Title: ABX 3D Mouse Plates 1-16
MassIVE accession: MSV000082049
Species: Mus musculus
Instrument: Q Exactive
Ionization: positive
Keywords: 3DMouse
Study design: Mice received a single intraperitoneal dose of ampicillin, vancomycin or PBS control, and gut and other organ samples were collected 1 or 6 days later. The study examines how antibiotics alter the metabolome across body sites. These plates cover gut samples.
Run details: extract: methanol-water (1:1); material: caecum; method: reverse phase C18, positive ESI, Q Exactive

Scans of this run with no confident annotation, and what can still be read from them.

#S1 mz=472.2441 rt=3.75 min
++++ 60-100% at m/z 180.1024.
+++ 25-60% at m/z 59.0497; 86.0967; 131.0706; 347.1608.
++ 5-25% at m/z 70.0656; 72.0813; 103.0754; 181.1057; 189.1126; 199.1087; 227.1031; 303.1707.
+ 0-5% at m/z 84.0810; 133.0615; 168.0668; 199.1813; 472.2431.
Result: Ion formula probably C25H34N3O6+. Another ion of the same compound would help confirm this. Estimated probability 0.67.
Peaks: 59.0497 C3H7O+; 70.0656 C4H8N+; 72.0813 C4H10N+; 86.0967 C5H12N+; 103.0754 C5H11O2+; 131.0706 C6H11O3+; 180.1024 C10H14NO2+; 189.1126 C9H17O4+; 199.1087 C9H15N2O3+; 227.1031 C10H15N2O4+; 303.1707 C17H23N2O3+; 347.1608 C18H23N2O5+; 472.2431 C25H34N3O6+ precursor

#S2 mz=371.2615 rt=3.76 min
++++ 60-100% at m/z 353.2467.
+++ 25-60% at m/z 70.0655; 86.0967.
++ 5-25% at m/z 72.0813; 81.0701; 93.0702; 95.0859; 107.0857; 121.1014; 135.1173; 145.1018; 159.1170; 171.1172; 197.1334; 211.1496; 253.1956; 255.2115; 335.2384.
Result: By mass alone: 171.1172 C13H15+, 159.1170 C12H15+, 145.1018 C11H13+, 135.1173 C10H15+, 121.1014 C9H13+, 107.0857 C8H11+, 95.0859 C7H11+, 93.0702 C7H9+, 86.0967 C5H12N+, 81.0701 C6H9+, 72.0813 C4H10N+, 70.0655 C4H8N+.

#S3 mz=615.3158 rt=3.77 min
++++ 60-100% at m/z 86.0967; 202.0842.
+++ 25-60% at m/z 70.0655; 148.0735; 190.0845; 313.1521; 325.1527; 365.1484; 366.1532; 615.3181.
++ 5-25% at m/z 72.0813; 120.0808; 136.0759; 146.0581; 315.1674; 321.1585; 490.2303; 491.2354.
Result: [M+Na]+ of C33H44N4O6; best candidate, uncertain: Urobilinogen, CCC1=C(C)C(Cc2[nH]c(Cc3[nH]c(CC4NC(=O)C(C)=C4CC)c(C)c3CCC(=O)O)c(CCC(=O)O)c2C)NC1=O. Class: Tetrapyrroles and derivatives. Estimated probability 0.61.
Possible structures for C33H44N4O6 [M+Na]+ (probability): Urobilinogen, CCC1=C(C)C(Cc2[nH]c(Cc3[nH]c(CC4NC(=O)C(C)=C4CC)c(C)c3CCC(=O)O)c(CCC(=O)O)c2C)NC1=O 0.61; CCC1=C(C)C(Cc2[nH]c(Cc3[nH]c(CC4NC(=O)C(CC)=C4C)c(C)c3CCC(=O)O)c(CCC(=O)O)c2C)NC1=O 0.04; none of these 0.35
Peaks: 70.0655 C4H8N+; 72.0813 C4H10N+; 86.0967 C5H12N+; 120.0808 C8H10N+; 136.0759 C8H10NO+; 146.0581 C7H9NNaO+; 148.0735 C7H11NNaO+; 190.0845 C9H13NNaO2+; 202.0842 C10H13NNaO2+; 321.1585 C18H22N2NaO2+; 365.1484 C19H22N2NaO4+; 490.2303 C26H33N3NaO5+; 491.2354 C32H31N2O3+; 615.3181 C33H44N4NaO6+ precursor

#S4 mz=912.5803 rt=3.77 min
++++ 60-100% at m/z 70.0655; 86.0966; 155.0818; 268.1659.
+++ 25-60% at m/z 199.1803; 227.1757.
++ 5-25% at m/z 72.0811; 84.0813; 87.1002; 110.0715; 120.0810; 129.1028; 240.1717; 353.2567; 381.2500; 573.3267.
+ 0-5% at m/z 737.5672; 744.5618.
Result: By mass alone: 155.0818 C7H11N2O2+, 120.0810 C8H10N+, 110.0715 C5H8N3+, 86.0966 C5H12N+, 84.0813 C5H10N+, 72.0811 C4H10N+, 70.0655 C4H8N+.

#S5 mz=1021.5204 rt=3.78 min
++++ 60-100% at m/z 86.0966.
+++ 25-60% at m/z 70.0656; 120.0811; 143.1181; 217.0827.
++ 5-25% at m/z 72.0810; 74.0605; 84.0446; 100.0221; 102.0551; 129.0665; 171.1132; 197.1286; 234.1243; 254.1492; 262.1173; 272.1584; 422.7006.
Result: Ion formula probably C46H73N10O16+. Estimated probability 0.69.
Peaks: 70.0656 C4H8N+; 72.0810 C4H10N+; 74.0605 C3H8NO+; 84.0446 C4H6NO+; 86.0966 C5H12N+; 102.0551 C4H8NO2+; 120.0811 C8H10N+; 129.0665 C5H9N2O2+; 143.1181 C7H15N2O+; 171.1132 C8H15N2O2+; 197.1286 C10H17N2O2+; 234.1243 C12H16N3O2+; 262.1173 C9H12N9O+

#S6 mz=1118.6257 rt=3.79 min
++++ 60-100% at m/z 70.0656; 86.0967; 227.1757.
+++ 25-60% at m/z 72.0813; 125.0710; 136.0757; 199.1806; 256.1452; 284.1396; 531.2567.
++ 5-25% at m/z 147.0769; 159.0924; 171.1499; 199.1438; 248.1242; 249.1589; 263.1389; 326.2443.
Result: Likely formula C56H83N11O13 ([M+H]+, ion C56H84N11O13+). Class: Polypeptides. Estimated probability 0.74.
Possible structures for C56H83N11O13 [M+H]+ (probability): CC(C)CC(N)C(=O)NC(CC(C)C)C(=O)NC(C(=O)NC(C(=O)NC(Cc1ccc(O)cc1)C(=O)N1CCCC1C(=O)NC(Cc1c[nH]c2ccccc12)C(=O)NC(C(=O)NC(CCC(N)=O)C(=O)O)C(C)O)C(C)C)C(C)C (in silico) 0.16; none of these 0.84
Peaks: 70.0656 C4H8N+; 72.0813 C4H10N+; 86.0967 C5H12N+; 125.0710 C6H9N2O+; 136.0757 C8H10NO+; 147.0769 C5H11N2O3+; 159.0924 C10H11N2+; 171.1499 C9H19N2O+; 199.1438 C10H19N2O2+; 199.1806 C11H23N2O+; 227.1757 C12H23N2O2+; 248.1242 C9H18N3O5+; 256.1452 C15H18N3O+; 263.1389 C14H19N2O3+; 284.1396 C16H18N3O2+; 326.2443 C17H32N3O3+

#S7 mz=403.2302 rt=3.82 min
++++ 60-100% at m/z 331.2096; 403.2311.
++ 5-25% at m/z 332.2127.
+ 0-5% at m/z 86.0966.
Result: Likely formula C18H36O8 ([M+Na]+, ion C18H36NaO8+). A better scan would help confirm this. Estimated probability 0.78.
Possible structures for C18H36O8 [M+Na]+ (probability): CC(O)COC(C)COC(C)COC(C)COC(C)COCCC(=O)O 0.23; CCC(C)COCCOCCOCCOCCOCCOCCC(=O)O 0.09; none of these 0.68
Peaks: 331.2096 C15H32NaO6+ (C3H4O2 lost); 403.2311 C18H36NaO8+ precursor

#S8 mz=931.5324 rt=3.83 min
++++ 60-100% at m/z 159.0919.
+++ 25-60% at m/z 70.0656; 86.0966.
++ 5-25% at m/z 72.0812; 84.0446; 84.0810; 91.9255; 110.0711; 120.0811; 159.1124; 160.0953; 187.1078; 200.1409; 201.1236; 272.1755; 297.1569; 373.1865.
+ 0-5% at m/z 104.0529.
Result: By mass alone: 159.0919 C10H11N2+, 120.0811 C8H10N+, 110.0711 C5H8N3+, 86.0966 C5H12N+, 84.0810 C5H10N+, 84.0446 C4H6NO+, 72.0812 C4H10N+, 70.0656 C4H8N+.

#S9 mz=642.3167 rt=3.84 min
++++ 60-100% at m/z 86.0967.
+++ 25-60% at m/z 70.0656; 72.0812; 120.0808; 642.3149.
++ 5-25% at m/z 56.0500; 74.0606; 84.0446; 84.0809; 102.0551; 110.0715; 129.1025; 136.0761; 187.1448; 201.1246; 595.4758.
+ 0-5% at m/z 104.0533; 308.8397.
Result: By mass alone: 136.0761 C8H10NO+, 120.0808 C8H10N+, 110.0715 C5H8N3+, 102.0551 C4H8NO2+, 86.0967 C5H12N+, 84.0809 C5H10N+, 84.0446 C4H6NO+, 74.0606 C3H8NO+, 72.0812 C4H10N+, 70.0656 C4H8N+, 56.0500 C3H6N+.

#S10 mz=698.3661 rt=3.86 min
++++ 60-100% at m/z 70.0656; 86.0967.
+++ 25-60% at m/z 72.0812; 120.0811; 129.1027.
++ 5-25% at m/z 56.0500; 74.0606; 84.0448; 84.0811; 102.0553; 110.0716; 136.0764; 143.1186; 369.0641; 538.8120.
+ 0-5% at m/z 101.0714; 159.0936; 428.5158.
Result: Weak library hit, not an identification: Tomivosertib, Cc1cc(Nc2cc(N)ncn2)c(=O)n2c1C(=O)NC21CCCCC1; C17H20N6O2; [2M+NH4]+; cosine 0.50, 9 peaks. By mass alone: 143.1186 C7H15N2O+, 136.0764 C8H10NO+, 120.0811 C8H10N+, 110.0716 C5H8N3+, 102.0553 C4H8NO2+, 86.0967 C5H12N+, 84.0811 C5H10N+, 84.0448 C4H6NO+, 74.0606 C3H8NO+, 72.0812 C4H10N+, 70.0656 C4H8N+, 56.0500 C3H6N+.

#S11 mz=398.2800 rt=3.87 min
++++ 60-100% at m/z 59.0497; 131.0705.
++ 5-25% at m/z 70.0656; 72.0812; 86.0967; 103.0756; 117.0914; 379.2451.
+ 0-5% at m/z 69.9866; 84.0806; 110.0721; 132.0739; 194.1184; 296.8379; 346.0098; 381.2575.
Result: By mass alone: 131.0705 C6H11O3+, 117.0914 C6H13O2+, 103.0756 C5H11O2+, 86.0967 C5H12N+, 72.0812 C4H10N+, 70.0656 C4H8N+, 59.0497 C3H7O+.

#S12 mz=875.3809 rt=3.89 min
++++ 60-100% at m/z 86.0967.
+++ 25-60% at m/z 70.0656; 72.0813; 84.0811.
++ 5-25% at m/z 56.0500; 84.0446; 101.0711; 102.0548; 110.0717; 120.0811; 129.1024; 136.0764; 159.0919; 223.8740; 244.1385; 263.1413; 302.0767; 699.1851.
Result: By mass alone: 159.0919 C10H11N2+, 136.0764 C8H10NO+, 120.0811 C8H10N+, 110.0717 C5H8N3+, 102.0548 C4H8NO2+, 101.0711 C4H9N2O+, 86.0967 C5H12N+, 84.0811 C5H10N+, 84.0446 C4H6NO+, 72.0813 C4H10N+, 70.0656 C4H8N+, 56.0500 C3H6N+.

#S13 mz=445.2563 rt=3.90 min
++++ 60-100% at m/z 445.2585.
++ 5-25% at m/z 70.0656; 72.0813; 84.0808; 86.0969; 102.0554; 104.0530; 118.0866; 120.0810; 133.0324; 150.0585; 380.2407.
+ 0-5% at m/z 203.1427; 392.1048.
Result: By mass alone: 120.0810 C8H10N+, 118.0866 C5H12NO2+, 102.0554 C4H8NO2+, 86.0969 C5H12N+, 84.0808 C5H10N+, 72.0813 C4H10N+, 70.0656 C4H8N+.

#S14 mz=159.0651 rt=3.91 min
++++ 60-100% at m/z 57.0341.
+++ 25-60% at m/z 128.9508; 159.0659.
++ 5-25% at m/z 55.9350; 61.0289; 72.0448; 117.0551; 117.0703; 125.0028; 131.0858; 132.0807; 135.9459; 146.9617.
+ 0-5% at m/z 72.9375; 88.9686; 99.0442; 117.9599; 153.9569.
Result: Likely formula C7H10O4 ([M+H]+, ion C7H11O4+).

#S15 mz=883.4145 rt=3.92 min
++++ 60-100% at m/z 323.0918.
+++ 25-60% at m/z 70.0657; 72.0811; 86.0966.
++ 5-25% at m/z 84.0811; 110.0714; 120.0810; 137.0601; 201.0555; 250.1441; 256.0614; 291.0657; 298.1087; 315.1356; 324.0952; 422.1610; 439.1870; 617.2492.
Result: By mass alone: 120.0810 C8H10N+, 110.0714 C5H8N3+, 86.0966 C5H12N+, 84.0811 C5H10N+, 72.0811 C4H10N+, 70.0657 C4H8N+.
